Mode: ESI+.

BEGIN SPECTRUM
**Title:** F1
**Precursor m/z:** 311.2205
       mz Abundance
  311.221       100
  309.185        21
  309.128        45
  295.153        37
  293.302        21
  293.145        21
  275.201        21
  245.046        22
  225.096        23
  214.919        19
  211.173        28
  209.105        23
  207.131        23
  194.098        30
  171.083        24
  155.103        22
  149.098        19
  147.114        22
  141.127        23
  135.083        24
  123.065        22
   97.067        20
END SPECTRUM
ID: Best ion formula, uncertain: C18H31O4+. A better scan would help confirm this. Some main peaks are unassigned, so the spectrum may be mixed. Eluted at 3.8 min.

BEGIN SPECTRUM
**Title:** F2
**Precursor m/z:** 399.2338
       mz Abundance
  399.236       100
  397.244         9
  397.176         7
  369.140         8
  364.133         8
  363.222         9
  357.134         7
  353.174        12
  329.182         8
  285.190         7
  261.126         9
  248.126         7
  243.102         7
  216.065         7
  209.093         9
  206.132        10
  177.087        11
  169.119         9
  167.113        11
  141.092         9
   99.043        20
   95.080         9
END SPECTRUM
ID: The ion is C19H36NaO7+. Another ion of the same compound would help confirm this. Eluted at 4.0 min.

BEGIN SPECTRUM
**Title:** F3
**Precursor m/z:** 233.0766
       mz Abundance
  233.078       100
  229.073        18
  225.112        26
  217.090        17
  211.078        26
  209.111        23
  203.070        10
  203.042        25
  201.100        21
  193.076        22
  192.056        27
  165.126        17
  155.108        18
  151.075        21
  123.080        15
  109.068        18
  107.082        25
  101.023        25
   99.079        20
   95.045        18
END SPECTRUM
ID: Best ion formula, uncertain: C11H14NaO4+. Another ion of the same compound would help confirm this. Some main peaks are unassigned, so the spectrum may be mixed. Eluted at 3.7 min.

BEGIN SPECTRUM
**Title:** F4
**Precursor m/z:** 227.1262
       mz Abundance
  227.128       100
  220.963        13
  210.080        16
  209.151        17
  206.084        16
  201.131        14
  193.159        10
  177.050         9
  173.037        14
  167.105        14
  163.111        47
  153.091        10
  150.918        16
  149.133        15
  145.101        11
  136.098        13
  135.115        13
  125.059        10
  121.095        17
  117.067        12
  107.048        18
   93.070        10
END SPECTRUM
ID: The ion is C12H19O4+. A better scan would help confirm this. Eluted at 3.7 min.

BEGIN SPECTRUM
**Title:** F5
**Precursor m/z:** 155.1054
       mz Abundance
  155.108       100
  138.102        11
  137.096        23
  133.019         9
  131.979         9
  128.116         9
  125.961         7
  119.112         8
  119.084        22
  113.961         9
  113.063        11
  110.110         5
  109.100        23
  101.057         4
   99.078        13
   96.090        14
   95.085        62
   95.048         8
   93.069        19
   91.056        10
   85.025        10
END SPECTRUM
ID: Ion C9H15O2+, likely [M+H]+ of C9H14O2; structure open. A better scan would help confirm this. Eluted at 3.6 min.
Assigned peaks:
  m/z 91.056 C7H7+
  m/z 93.069 C7H9+
  m/z 95.048 C6H7O+
  m/z 95.085 C7H11+
  m/z 109.100 C8H13+
  m/z 119.084 C9H11+
  m/z 137.096 C9H13O+
  m/z 155.108 C9H15O2+ precursor
Possible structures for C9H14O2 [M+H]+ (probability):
  5-pent-1-enyloxolan-2-one, CCCC=CC1CCC(=O)O1: 13%
  5-(3-methylbut-1-enyl)oxolan-2-one, CC(C)C=CC1CCC(=O)O1: 4%
  other: 83%

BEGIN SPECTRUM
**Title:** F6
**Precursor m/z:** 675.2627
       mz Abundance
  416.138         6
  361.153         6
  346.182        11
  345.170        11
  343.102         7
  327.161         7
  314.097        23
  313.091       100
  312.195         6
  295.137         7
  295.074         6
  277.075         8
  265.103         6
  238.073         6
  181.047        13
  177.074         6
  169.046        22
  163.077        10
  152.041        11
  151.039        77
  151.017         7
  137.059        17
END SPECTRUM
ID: [M+H]+ of C34H42O14; a weak lead is COc1cc(CC(CO)C(CO)Cc2ccc(OC3OC(COC(=O)c4ccc(O)c(OC)c4)C(O)C(O)C3O)c(OC)c2)ccc1O or something close to it. Likely class: Lignan glycosides. Eluted at 3.5 min.
Assigned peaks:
  m/z 137.059 C8H9O2+
  m/z 151.039 C8H7O3+
  m/z 163.077 C10H11O2+
  m/z 265.103 C21H13+
  m/z 277.075 C7H17O11+
  m/z 295.074 C21H11O2+
  m/z 295.137 C12H23O8+
  m/z 313.091 C14H17O8+
  m/z 343.102 C15H19O9+
  m/z 345.170 C20H25O5+
  m/z 361.153 C16H25O9+
Possible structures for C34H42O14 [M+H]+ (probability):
  COc1cc(CC(CO)C(CO)Cc2ccc(OC3OC(COC(=O)c4ccc(O)c(OC)c4)C(O)C(O)C3O)c(OC)c2)ccc1O: 44%
  other: 56%

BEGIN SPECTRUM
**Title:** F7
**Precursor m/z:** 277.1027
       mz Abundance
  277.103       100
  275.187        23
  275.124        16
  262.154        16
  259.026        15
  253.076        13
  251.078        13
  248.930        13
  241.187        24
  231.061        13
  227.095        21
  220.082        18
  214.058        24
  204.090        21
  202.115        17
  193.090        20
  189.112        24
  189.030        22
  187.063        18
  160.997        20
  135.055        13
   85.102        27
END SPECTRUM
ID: Mass differences fit C2H6O to 231.061. Low-mass fragments fit 85.102 C6H13+. Formula: undetermined. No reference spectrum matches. Eluted at 3.5 min.

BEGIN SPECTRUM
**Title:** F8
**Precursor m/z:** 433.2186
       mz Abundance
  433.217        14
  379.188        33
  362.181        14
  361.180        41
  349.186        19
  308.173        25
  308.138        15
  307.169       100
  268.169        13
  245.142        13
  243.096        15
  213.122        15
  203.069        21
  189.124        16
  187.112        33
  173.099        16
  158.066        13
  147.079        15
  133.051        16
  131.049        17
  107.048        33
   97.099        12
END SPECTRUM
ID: Best ion formula, uncertain: C24H33O7+. A better scan would help confirm this. Eluted at 3.6 min.
Assigned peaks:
  m/z 107.048 C7H7O+
  m/z 131.049 C9H7O+
  m/z 133.051 C5H9O4+
  m/z 147.079 C10H11O+
  m/z 187.112 C13H15O+
  m/z 203.069 C12H11O3+
  m/z 307.169 C21H23O2+
  m/z 361.180 C24H25O3+
  m/z 379.188 C24H27O4+
Possible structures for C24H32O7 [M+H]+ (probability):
  CCOC(=O)OC1(C(=O)CO)CCC2C3CCC4=CC(=O)C=CC4(C)C3C(O)CC21C: 21%
  CCOC(=O)OC1(C(=O)OC)CCC2C3CCC4=CC(=O)C=CC4(C)C3C(O)CC21C: 4%
  CCOC(=O)OCC(=O)C1(O)CCC2C3CCC4=CC(=O)C=CC4(C)C3C(O)CC21C: 4%
  COCC(=O)OCC(=O)C1(O)CCC2C3CCC4=CC(=O)C=CC4(C)C3C(O)CC21C: 3%
  other: 68%

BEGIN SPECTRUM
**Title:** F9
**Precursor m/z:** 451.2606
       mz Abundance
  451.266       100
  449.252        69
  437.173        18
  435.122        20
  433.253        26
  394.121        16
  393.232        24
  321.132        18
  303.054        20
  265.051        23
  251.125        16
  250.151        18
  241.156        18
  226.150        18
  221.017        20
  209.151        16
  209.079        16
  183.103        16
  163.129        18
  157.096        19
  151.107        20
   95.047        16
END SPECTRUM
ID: Mass differences fit H2O to 433.253. Low-mass fragments fit 151.107 C5H15N2O3+. Formula candidates: C24H39N2O4S+ 0.16. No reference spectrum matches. Eluted at 3.8 min.

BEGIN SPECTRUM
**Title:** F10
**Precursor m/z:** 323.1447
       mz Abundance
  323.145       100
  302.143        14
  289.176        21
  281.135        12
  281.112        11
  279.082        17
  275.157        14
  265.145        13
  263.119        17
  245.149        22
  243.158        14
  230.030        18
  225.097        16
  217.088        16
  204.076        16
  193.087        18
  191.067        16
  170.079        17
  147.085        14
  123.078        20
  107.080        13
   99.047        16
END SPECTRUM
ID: Mass differences fit C2H2O to 281.135. Low-mass fragments fit 107.080 C3H11N2O2+. Formula: undetermined. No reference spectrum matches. Eluted at 3.5 min.

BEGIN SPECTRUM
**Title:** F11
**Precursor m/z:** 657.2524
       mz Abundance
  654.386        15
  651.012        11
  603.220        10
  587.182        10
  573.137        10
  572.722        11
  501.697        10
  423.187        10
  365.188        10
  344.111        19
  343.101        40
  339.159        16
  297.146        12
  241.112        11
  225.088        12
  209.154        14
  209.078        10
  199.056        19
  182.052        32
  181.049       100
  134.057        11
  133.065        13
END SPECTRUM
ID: Best ion formula, uncertain: C34H41O13+. A better scan would help confirm this. Eluted at 3.7 min.
Assigned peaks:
  m/z 133.065 C9H9O+
  m/z 181.049 C9H9O4+
  m/z 209.154 C13H21O2+
  m/z 297.146 C19H21O3+
  m/z 339.159 C21H23O4+
  m/z 343.101 C15H19O9+
  m/z 365.188 C27H25O+
  m/z 423.187 C18H31O11+
  m/z 587.182 C29H31O13+
  m/z 603.220 C34H35O10+

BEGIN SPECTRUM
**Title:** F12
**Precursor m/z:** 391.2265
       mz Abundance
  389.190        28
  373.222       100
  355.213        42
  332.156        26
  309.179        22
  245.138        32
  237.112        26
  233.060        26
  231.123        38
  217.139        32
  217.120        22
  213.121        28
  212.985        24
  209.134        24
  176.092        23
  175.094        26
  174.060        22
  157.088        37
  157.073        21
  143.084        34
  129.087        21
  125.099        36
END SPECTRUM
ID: Best ion formula, uncertain: C20H33F2O5+. A better scan would help confirm this. Eluted at 3.9 min.

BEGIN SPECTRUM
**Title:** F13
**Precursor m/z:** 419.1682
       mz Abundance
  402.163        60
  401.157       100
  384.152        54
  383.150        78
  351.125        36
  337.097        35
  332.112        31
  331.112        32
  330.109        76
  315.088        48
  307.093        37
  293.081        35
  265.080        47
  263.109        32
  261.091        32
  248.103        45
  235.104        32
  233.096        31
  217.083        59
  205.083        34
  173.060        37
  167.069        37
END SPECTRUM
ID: [M+H]+ of C22H26O8; best candidate, uncertain: syringaresinol, COc1cc(C2OCC3C(c4cc(OC)c(O)c(OC)c4)OCC23)cc(OC)c1O. Eluted at 3.7 min.
Assigned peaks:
  m/z 167.069 C9H11O3+
  m/z 173.060 C11H9O2+
  m/z 315.088 C17H15O6+
  m/z 351.125 C21H19O5+
  m/z 383.150 C22H23O6+
  m/z 401.157 C22H25O7+
Possible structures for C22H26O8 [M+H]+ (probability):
  syringaresinol, COc1cc(C2OCC3C(c4cc(OC)c(O)c(OC)c4)OCC23)cc(OC)c1O: 57%
  other: 43%

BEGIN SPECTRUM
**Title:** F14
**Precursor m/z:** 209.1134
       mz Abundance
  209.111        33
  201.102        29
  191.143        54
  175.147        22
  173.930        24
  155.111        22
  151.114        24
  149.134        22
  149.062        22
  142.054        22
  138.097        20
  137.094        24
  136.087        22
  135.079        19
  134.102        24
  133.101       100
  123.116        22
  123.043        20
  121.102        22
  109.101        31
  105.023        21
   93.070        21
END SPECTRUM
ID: Low-mass fragments fit 149.134 C11H17+, 121.102 C9H13+. Formula: undetermined. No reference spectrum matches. Eluted at 3.6 min.

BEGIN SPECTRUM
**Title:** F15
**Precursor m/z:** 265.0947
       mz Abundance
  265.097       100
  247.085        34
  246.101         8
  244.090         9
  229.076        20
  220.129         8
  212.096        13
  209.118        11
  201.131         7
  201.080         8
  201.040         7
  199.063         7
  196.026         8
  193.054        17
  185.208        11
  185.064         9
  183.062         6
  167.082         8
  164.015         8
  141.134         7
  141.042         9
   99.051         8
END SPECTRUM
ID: Best ion formula, uncertain: C16H13N2O2+. A better scan would help confirm this. Eluted at 3.6 min.

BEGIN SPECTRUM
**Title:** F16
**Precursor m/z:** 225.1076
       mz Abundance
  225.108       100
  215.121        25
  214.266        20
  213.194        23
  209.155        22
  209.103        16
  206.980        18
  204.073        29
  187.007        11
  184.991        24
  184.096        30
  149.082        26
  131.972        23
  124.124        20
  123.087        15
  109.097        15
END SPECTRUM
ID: Best ion formula, uncertain: C10H18NaO4+. Another ion of the same compound would help confirm this. Some main peaks are unassigned, so the spectrum may be mixed. Eluted at 3.9 min.

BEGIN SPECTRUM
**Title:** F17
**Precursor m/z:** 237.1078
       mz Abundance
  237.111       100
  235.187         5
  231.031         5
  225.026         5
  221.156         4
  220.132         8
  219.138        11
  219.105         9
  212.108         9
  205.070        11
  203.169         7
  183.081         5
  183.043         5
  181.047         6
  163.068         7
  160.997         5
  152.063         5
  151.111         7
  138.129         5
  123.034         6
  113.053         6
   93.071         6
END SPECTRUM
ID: Best ion formula, uncertain: C11H18NaO4+. Another ion of the same compound would help confirm this. Eluted at 3.5 min.

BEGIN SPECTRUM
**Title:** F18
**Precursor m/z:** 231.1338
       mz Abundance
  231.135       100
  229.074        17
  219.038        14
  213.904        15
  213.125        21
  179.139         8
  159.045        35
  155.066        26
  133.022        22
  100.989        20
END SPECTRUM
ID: The ion is C13H20NaO2+. Another ion of the same compound would help confirm this. Eluted at 3.6 min.

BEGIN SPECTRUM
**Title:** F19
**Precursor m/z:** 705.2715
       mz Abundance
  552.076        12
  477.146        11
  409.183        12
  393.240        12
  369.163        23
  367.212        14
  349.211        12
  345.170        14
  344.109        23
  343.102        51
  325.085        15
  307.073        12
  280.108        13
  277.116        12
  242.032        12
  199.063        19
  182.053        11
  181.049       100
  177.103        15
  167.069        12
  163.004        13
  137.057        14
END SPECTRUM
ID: Ion C35H45O15+, likely [M+H]+ of C35H44O15; structure open. Likely class: Lignan glycosides. A better scan would help confirm this. Eluted at 3.5 min.
Assigned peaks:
  m/z 167.069 C9H11O3+
  m/z 181.049 C9H9O4+
  m/z 325.085 C22H13O3+
  m/z 343.102 C15H19O9+
  m/z 345.170 C20H25O5+
  m/z 367.212 C20H31O6+
  m/z 369.163 C29H21+
  m/z 393.240 C26H33O3+
  m/z 409.183 C21H29O8+
Possible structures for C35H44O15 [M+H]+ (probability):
  COc1cc(CC(CO)C(CO)Cc2ccc(OC3OC(COC(=O)c4cc(OC)c(O)c(OC)c4)C(O)C(O)C3O)c(OC)c2)ccc1O (in silico): 13%
  other: 87%

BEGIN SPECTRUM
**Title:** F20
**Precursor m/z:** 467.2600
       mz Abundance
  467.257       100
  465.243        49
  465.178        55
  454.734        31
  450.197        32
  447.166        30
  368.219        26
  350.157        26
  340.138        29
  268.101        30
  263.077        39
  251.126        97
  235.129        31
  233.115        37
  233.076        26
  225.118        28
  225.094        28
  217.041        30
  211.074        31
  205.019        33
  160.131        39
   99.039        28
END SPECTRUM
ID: Best ion formula, uncertain: C20H39N2O10+. Another ion of the same compound would help confirm this. Eluted at 4.1 min.
Assigned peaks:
  m/z 205.019 C3H9O10+
  m/z 225.094 C8H17O7+
  m/z 233.076 C8H13N2O6+
  m/z 235.129 C9H19N2O5+
  m/z 263.077 C10H15O8+
  m/z 268.101 C9H18NO8+
  m/z 467.257 C20H39N2O10+ precursor

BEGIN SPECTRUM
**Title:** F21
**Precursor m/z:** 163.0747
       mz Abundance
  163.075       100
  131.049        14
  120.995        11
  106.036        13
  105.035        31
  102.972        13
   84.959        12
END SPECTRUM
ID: The ion is C10H11O2+. A better scan would help confirm this. Eluted at 4.0 min.

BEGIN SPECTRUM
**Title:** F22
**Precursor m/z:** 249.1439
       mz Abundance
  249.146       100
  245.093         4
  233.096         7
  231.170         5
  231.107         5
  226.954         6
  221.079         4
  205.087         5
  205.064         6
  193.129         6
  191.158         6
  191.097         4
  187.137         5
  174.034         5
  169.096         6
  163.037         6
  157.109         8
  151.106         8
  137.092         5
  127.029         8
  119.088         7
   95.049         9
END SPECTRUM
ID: Best ion formula, uncertain: C13H22NaO3+. Another ion of the same compound would help confirm this. Eluted at 3.6 min.

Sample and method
Instrument: maXis
Run type: blank
Method: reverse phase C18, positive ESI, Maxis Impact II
Study: Lululemon clothes study
